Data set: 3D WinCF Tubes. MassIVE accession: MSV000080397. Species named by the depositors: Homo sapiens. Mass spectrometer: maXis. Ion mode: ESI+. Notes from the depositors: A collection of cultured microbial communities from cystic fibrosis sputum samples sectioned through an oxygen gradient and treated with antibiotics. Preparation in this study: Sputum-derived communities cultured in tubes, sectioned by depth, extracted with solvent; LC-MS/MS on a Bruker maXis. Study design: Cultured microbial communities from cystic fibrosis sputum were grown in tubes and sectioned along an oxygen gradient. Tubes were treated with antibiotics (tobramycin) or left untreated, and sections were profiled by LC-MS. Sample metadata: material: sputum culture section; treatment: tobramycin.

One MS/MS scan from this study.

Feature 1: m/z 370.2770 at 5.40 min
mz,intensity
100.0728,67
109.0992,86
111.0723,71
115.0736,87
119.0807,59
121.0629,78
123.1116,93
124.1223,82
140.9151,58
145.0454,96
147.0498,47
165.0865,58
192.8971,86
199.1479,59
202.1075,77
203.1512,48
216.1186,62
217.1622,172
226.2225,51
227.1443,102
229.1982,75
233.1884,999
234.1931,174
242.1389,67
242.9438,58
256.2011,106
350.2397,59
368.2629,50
Ion formula probably C24H36NO2+. This scan alone may not settle the call.
Annotated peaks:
115.0736 = C6H11O2+
199.1479 = C15H19+
233.1884 = C16H25O+
